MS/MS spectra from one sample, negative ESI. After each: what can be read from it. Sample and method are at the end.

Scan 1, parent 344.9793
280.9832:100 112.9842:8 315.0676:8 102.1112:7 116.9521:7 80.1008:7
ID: Likely inorganic or metal-containing ion. Estimated probability 0.65. It comes off at 8.5 min. Collision energy 30.

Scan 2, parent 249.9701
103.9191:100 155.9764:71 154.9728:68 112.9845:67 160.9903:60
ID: Likely inorganic or metal-containing ion. Estimated probability 0.80. The spectrum may be mixed. It comes off at 8.6 min. Collision energy 30.

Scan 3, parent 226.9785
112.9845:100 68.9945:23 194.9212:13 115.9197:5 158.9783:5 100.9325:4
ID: Likely inorganic or metal-containing ion. A better scan would help confirm this. Estimated probability 0.78. It comes off at 8.6 min. Collision energy 30.

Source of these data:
Mass spectrometer: Thermo Q Exactive HF-X Orbitrap
Study design: Lipidomics of plasma lipoprotein fractions separated by size exclusion chromatography from transgenic mice carrying human PNPLA3 I148M or wild-type PNPLA3. The aim is to compare triglyceride abundance across VLDL fractions to assess VLDL secretion differences.
Preparation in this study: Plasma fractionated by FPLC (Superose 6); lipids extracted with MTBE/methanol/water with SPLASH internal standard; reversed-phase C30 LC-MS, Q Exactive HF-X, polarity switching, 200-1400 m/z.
Run details: run type: pooled QC; method: reversed phase C30, polarity switching; chromatography: Reversed phase; Thermo Accucore C30 (150 x 2.1 mm, 2.6 µm); sample source: Plasma VLDL Fraction
Project: Lipidomics characterization from plasma VLDL fractions isolated from human PNPLA3 wild type and human PNPLA3(I148M) knock in mice.
Repository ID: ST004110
